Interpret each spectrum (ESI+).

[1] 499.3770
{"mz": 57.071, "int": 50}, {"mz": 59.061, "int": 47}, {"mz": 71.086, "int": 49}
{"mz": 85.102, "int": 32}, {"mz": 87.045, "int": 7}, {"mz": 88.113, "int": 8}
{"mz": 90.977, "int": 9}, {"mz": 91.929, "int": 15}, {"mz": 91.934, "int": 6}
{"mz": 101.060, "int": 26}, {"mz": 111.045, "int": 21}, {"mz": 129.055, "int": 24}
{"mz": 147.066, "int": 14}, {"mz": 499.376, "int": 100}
Small ions: 88.113 C5H14N+, 87.045 C4H7O2+, 85.102 C6H13+, 71.086 C5H11+, 59.061 C2H7N2+, 57.071 C4H9+. RT = 8.9 min

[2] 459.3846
{"mz": 57.071, "int": 26} (C4H9+), {"mz": 59.061, "int": 10}, {"mz": 69.071, "int": 29} (C5H9+)
{"mz": 71.086, "int": 13} (C5H11+), {"mz": 81.070, "int": 31} (C6H9+), {"mz": 83.086, "int": 15} (C6H11+)
{"mz": 88.113, "int": 11}, {"mz": 91.930, "int": 28}, {"mz": 165.092, "int": 58} (C10H13O2+)
{"mz": 177.092, "int": 27} (C11H13O2+), {"mz": 189.091, "int": 15} (C12H13O2+), {"mz": 203.107, "int": 100} (C13H15O2+)
{"mz": 217.124, "int": 10} (C14H17O2+), {"mz": 427.359, "int": 31} (C29H47O2+ loss of CH4O)
Composition C30H51O3+; not identified further. This scan alone may not settle the call. RT = 8.9 min

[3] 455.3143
{"mz": 57.071, "int": 4} (C4H9+), {"mz": 59.061, "int": 12}, {"mz": 71.086, "int": 6} (C5H11+)
{"mz": 85.102, "int": 4} (C6H13+), {"mz": 89.060, "int": 5}, {"mz": 91.931, "int": 12}
{"mz": 101.060, "int": 7} (C5H9O2+), {"mz": 129.055, "int": 4}, {"mz": 301.143, "int": 14} (C16H22NaO4+)
{"mz": 302.145, "int": 5}, {"mz": 413.267, "int": 100} (C24H38NaO4+ loss of C3H6), {"mz": 414.271, "int": 69}
{"mz": 415.272, "int": 5}, {"mz": 455.312, "int": 20} (C27H44NaO4+ precursor)
Best ion formula, uncertain: C27H44NaO4+. RT = 8.9 min.
Ranked candidates for C27H44O4 [M+Na]+: 1-O-hexadecyl 2-O-propan-2-yl benzene-1,2-dicarboxylate, CCCCCCCCCCCCCCCCOC(=O)c1ccccc1C(=O)OC(C)C (29%) | something else (71%)

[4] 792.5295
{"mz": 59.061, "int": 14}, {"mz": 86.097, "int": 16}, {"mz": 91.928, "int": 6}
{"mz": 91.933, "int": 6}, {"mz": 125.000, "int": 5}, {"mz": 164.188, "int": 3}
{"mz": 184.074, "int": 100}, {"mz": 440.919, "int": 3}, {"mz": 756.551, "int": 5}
Small ions: 86.097 C5H12N+, 59.061 C2H7N2+. RT = 9.0 min

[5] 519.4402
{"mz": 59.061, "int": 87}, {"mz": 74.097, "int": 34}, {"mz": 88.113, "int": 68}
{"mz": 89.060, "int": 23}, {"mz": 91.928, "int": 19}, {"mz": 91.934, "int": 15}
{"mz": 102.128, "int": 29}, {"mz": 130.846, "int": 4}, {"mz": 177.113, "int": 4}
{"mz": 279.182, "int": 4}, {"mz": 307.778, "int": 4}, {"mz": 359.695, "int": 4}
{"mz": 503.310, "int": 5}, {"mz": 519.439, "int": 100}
Composition C31H60NaO4+; not identified further. This ion alone may not settle the call. Much of the strong signal is not assigned to this ion. RT = 9.0 min

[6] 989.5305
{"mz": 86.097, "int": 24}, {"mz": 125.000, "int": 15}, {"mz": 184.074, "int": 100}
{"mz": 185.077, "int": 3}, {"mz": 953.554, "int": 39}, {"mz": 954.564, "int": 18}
Mass differences fit HCl to 953.554. Small ions: 86.097 C5H12N+. RT = 9.0 min

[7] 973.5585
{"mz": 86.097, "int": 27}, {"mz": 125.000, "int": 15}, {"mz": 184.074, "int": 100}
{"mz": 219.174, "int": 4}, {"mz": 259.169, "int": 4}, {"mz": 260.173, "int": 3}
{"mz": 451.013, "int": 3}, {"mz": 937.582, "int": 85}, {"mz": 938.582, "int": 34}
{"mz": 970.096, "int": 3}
Mass differences fit HCl to 937.582. Small ions: 86.097 C5H12N+. RT = 9.0 min

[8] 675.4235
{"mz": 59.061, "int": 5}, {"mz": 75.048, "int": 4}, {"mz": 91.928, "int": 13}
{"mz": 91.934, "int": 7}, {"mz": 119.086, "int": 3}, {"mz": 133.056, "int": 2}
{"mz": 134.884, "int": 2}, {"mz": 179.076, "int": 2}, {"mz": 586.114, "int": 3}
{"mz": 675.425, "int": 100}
Small ions: 119.086 C9H11+, 59.061 C2H7N2+. RT = 9.0 min

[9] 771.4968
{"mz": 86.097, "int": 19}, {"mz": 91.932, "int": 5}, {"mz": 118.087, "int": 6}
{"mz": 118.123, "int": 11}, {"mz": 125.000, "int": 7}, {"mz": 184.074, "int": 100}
Small ions: 118.123 C6H16NO+, 118.087 C5H12NO2+, 86.097 C5H12N+. RT = 9.1 min

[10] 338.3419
{"mz": 57.071, "int": 7} (C4H9+), {"mz": 59.061, "int": 15}, {"mz": 60.082, "int": 6} (C3H10N+)
{"mz": 69.071, "int": 19} (C5H9+), {"mz": 71.086, "int": 7} (C5H11+), {"mz": 83.086, "int": 19} (C6H11+)
{"mz": 86.061, "int": 5} (C4H8NO+), {"mz": 91.933, "int": 9}, {"mz": 97.102, "int": 19} (C7H13+)
{"mz": 103.076, "int": 8}, {"mz": 114.092, "int": 5} (C6H12NO+), {"mz": 121.101, "int": 7} (C9H13+)
{"mz": 321.314, "int": 5}, {"mz": 338.342, "int": 100} (C22H44NO+ precursor)
Ion C22H44NO+, likely [M+H]+ of C22H43NO; structure open. RT = 9.1 min

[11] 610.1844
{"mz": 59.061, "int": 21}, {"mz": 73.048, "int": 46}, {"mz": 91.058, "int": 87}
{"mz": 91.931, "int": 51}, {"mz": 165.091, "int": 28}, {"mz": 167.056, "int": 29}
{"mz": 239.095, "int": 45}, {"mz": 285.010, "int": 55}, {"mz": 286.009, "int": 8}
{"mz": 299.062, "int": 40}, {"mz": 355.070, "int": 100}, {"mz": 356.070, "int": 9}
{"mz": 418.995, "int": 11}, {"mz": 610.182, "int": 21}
Reads as siloxane background ion. RT = 9.1 min

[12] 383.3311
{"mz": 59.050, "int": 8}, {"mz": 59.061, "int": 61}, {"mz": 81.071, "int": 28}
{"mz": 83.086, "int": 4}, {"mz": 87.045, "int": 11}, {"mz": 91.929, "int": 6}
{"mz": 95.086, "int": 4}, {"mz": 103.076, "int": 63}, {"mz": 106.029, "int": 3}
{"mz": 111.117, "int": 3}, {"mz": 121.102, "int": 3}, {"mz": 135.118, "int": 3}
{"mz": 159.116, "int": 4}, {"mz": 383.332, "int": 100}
Composition C27H43O+; not identified further. This scan alone may not settle the call. Much of the strong signal is not assigned to this ion. RT = 9.1 min

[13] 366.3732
{"mz": 55.055, "int": 3}, {"mz": 59.061, "int": 4}, {"mz": 83.086, "int": 4} (C6H11+)
{"mz": 88.076, "int": 16} (C4H10NO+), {"mz": 88.113, "int": 73} (C5H14N+), {"mz": 91.930, "int": 21}
{"mz": 107.086, "int": 3}, {"mz": 279.095, "int": 4}, {"mz": 284.296, "int": 89} (C18H38NO+ loss of C6H10)
{"mz": 285.299, "int": 13}, {"mz": 326.343, "int": 5} (C21H44NO+ loss of C3H4), {"mz": 366.374, "int": 100} (C24H48NO+ precursor)
Ion C24H48NO+, likely [M+H]+ of C24H47NO; structure open. RT = 9.1 min.
Ranked candidates for C24H47NO [M+H]+: N-cyclohexyloctadecanamide, CCCCCCCCCCCCCCCCCC(=O)NC1CCCCC1 (30%) | amylamine-C19:1, CCCCCCCCC=CCCCCCCCCC(=O)NCCCCC (4%) | something else (66%)

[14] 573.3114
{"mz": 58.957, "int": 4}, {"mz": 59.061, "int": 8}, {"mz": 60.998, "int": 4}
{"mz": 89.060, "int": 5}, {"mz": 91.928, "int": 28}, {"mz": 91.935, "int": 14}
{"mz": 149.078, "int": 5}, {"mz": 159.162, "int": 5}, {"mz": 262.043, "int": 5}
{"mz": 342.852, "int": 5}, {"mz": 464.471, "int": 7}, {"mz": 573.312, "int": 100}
Best ion formula, uncertain: C34H47NaO4P+. This ion alone may not settle the call. RT = 9.2 min

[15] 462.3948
{"mz": 57.071, "int": 10} (C4H9+), {"mz": 59.061, "int": 40}, {"mz": 69.071, "int": 9} (C5H9+)
{"mz": 71.087, "int": 11} (C5H11+), {"mz": 85.102, "int": 9} (C6H13+), {"mz": 88.113, "int": 18} (C5H14N+)
{"mz": 91.928, "int": 8}, {"mz": 139.076, "int": 15} (C8H11O2+), {"mz": 154.086, "int": 41} (C8H12NO2+)
{"mz": 180.102, "int": 15} (C10H14NO2+), {"mz": 182.082, "int": 16} (C9H12NO3+), {"mz": 444.385, "int": 100} (C29H50NO2+ loss of H2O)
{"mz": 445.389, "int": 19}, {"mz": 462.396, "int": 59} (C29H52NO3+ precursor)
Best ion formula, uncertain: C29H52NO3+. This scan alone may not settle the call. RT = 9.2 min

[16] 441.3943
{"mz": 57.071, "int": 52} (C4H9+), {"mz": 59.061, "int": 100}, {"mz": 71.086, "int": 65} (C5H11+)
{"mz": 85.102, "int": 34} (C6H13+), {"mz": 87.045, "int": 6} (C4H7O2+), {"mz": 88.113, "int": 8}
{"mz": 91.928, "int": 11}, {"mz": 91.934, "int": 11}, {"mz": 101.061, "int": 47} (C5H9O2+)
{"mz": 102.128, "int": 7}, {"mz": 111.045, "int": 49} (C6H7O2+), {"mz": 129.055, "int": 60} (C6H9O3+)
{"mz": 147.065, "int": 45} (C6H11O4+), {"mz": 311.259, "int": 9} (C19H35O3+)
Ion C27H53O4+, likely [M+H]+ of C27H52O4; structure open. Likely class: Fatty Acyls. RT = 9.3 min.
Ranked candidates for C27H52O4 [M+H]+: CCCCCCCCCCCCCOC(=O)CCCCC(=O)OCCCCCCCC (in silico) (14%) | something else (86%)

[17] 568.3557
{"mz": 57.071, "int": 21} (C4H9+), {"mz": 59.061, "int": 47}, {"mz": 73.029, "int": 20}
{"mz": 89.060, "int": 10}, {"mz": 91.930, "int": 34}, {"mz": 327.078, "int": 86} (C18H16O4P+)
{"mz": 328.081, "int": 7}, {"mz": 383.141, "int": 57} (C22H24O4P+), {"mz": 384.142, "int": 9}
{"mz": 439.205, "int": 100} (C26H32O4P+), {"mz": 440.208, "int": 18}, {"mz": 495.266, "int": 47} (C30H40O4P+ loss of C4H11N)
{"mz": 551.328, "int": 76} (C34H48O4P+ loss of NH3), {"mz": 552.328, "int": 8} (C33H47NO4P+ loss of CH4)
Ion C34H51NO4P+, likely [M+NH4]+ of C34H47O4P; structure open. Likely class: Organic phosphoric acids and derivatives. RT = 9.3 min.
Ranked candidates for C34H47O4P [M+NH4]+: bis(2,4-ditert-butylphenyl) phenyl phosphate, CC(C)(C)c1ccc(OP(=O)(Oc2ccccc2)Oc2ccc(C(C)(C)C)cc2C(C)(C)C)c(C(C)(C)C)c1 (44%) | CC(C)(C)c1ccc(OP(=O)(Oc2ccc(C(C)(C)C)cc2)Oc2ccc(C(C)(C)C)cc2C(C)(C)C)cc1 (in silico) (4%) | something else (52%)

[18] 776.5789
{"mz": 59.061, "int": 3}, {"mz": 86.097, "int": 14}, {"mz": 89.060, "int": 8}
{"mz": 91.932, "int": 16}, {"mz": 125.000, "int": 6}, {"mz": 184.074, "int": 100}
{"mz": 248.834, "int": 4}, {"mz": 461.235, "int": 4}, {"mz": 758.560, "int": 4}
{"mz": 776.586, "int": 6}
Small ions: 89.060 C4H9O2+, 86.097 C5H12N+. RT = 9.3 min

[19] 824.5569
{"mz": 86.097, "int": 18} (C5H12N+), {"mz": 91.932, "int": 13}, {"mz": 125.000, "int": 7}
{"mz": 184.074, "int": 100}, {"mz": 756.552, "int": 6}
Likely the lipid PC 36:2 (C44H84NO8P, [M+K]+). This ion alone may not settle the call. RT = 9.3 min

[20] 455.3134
{"mz": 57.071, "int": 6} (C4H9+), {"mz": 59.061, "int": 17}, {"mz": 71.086, "int": 7} (C5H11+)
{"mz": 85.102, "int": 4} (C6H13+), {"mz": 88.113, "int": 7}, {"mz": 101.060, "int": 6} (C5H9O2+)
{"mz": 111.044, "int": 5} (C6H7O2+), {"mz": 129.054, "int": 4} (C6H9O3+), {"mz": 189.016, "int": 7} (C8H6NaO4+)
{"mz": 301.143, "int": 7} (C16H22NaO4+), {"mz": 413.267, "int": 100} (C24H38NaO4+ loss of C3H6), {"mz": 414.270, "int": 68}
{"mz": 415.272, "int": 14}, {"mz": 455.313, "int": 33} (C27H44NaO4+ precursor)
Best ion formula, uncertain: C27H44NaO4+. RT = 9.3 min.
Ranked candidates for C27H44O4 [M+Na]+: 1-O-hexadecyl 2-O-propan-2-yl benzene-1,2-dicarboxylate, CCCCCCCCCCCCCCCCOC(=O)c1ccccc1C(=O)OC(C)C (29%) | something else (71%)

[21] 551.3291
{"mz": 57.071, "int": 25} (C4H9+), {"mz": 59.061, "int": 38}, {"mz": 88.113, "int": 13}
{"mz": 91.932, "int": 29}, {"mz": 102.128, "int": 26}, {"mz": 103.132, "int": 7}
{"mz": 163.915, "int": 7}, {"mz": 327.078, "int": 100} (C18H16O4P+), {"mz": 383.141, "int": 89} (C22H24O4P+)
{"mz": 439.204, "int": 95} (C26H32O4P+), {"mz": 440.206, "int": 15}, {"mz": 495.264, "int": 52}
{"mz": 496.269, "int": 10}, {"mz": 551.330, "int": 35} (C34H48O4P+ precursor)
Best ion formula, uncertain: C34H48O4P+. This ion alone may not settle the call. RT = 9.4 min

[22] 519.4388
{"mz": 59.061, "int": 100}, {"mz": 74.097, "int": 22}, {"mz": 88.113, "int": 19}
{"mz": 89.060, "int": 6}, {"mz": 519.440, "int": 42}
Composition C31H60NaO4+; not identified further. This ion alone may not settle the call. Much of the strong signal is not assigned to this ion. RT = 9.4 min

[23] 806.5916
{"mz": 59.061, "int": 7}, {"mz": 86.097, "int": 17} (C5H12N+), {"mz": 91.931, "int": 10}
{"mz": 125.000, "int": 10} (C2H6O4P+), {"mz": 184.074, "int": 100} (C5H15NO4P+), {"mz": 404.485, "int": 3}
{"mz": 756.549, "int": 4}
Tentatively the lipid PC 35:1;O2 (C43H84NO10P, [M+H]+). RT = 9.4 min

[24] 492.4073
{"mz": 59.061, "int": 50}, {"mz": 60.081, "int": 10} (C3H10N+), {"mz": 88.113, "int": 14} (C5H14N+)
{"mz": 90.977, "int": 3}, {"mz": 102.128, "int": 100} (C6H16N+)
Best ion formula, uncertain: C30H54NO4+. RT = 9.4 min

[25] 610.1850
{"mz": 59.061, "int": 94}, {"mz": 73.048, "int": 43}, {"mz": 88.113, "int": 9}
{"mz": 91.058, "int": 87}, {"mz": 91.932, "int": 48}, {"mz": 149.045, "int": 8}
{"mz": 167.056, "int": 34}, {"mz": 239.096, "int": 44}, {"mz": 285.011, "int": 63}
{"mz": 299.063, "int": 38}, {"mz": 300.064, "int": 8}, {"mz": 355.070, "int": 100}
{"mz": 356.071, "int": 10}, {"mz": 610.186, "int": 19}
Reads as siloxane background ion. RT = 9.4 min

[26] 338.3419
{"mz": 59.061, "int": 26}, {"mz": 60.082, "int": 28} (C3H10N+), {"mz": 67.055, "int": 7} (C5H7+)
{"mz": 69.071, "int": 32} (C5H9+), {"mz": 71.086, "int": 8} (C5H11+), {"mz": 81.071, "int": 10} (C6H9+)
{"mz": 83.086, "int": 13} (C6H11+), {"mz": 91.932, "int": 35}, {"mz": 97.102, "int": 28} (C7H13+)
{"mz": 100.076, "int": 7} (C5H10NO+), {"mz": 103.076, "int": 14}, {"mz": 109.102, "int": 7} (C8H13+)
{"mz": 111.117, "int": 7} (C8H15+), {"mz": 338.342, "int": 100} (C22H44NO+ precursor)
Ion C22H44NO+, likely [M+H]+ of C22H43NO; structure open. RT = 9.4 min

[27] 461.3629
{"mz": 57.071, "int": 21} (C4H9+), {"mz": 59.061, "int": 100}, {"mz": 71.086, "int": 26} (C5H11+)
{"mz": 85.102, "int": 33} (C6H13+), {"mz": 99.117, "int": 3}, {"mz": 149.024, "int": 26} (C8H5O3+)
Composition C29H49O4+; not identified further. This scan alone may not settle the call. RT = 9.4 min

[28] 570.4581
{"mz": 59.061, "int": 100}, {"mz": 73.029, "int": 8} (C3H5O2+), {"mz": 84.912, "int": 4}
{"mz": 88.112, "int": 23}, {"mz": 89.061, "int": 50} (C4H9O2+), {"mz": 91.930, "int": 4}
{"mz": 133.086, "int": 21} (C6H13O3+), {"mz": 175.098, "int": 4}, {"mz": 177.112, "int": 7} (C8H17O4+)
{"mz": 371.228, "int": 32} (C16H35O9+), {"mz": 570.459, "int": 8} (C29H64NO9+ precursor)
Best ion formula, uncertain: C29H64NO9+. The call may need more than this one scan. RT = 9.5 min

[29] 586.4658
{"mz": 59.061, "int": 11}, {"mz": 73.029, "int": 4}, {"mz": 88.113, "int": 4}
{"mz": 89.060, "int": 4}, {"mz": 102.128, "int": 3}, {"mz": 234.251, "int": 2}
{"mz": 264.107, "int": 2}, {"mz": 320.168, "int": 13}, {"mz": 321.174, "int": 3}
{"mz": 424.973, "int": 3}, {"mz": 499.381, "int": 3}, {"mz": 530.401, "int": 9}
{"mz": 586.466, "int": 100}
Small ions: 102.128 C6H16N+, 89.060 C4H9O2+, 88.113 C5H14N+, 73.029 C3H5O2+, 59.061 C2H7N2+. Possible markers: 89.060 (polyethylene glycol unit). RT = 9.5 min

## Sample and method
Source: Homo sapiens
Instrument: Q-Exactive
Preparation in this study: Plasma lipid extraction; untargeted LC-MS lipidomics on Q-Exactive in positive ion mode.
Method: positive mode LC-MS, Q-Exactive
Material: plasma
Clinical group: early-stage lung cancer
Study: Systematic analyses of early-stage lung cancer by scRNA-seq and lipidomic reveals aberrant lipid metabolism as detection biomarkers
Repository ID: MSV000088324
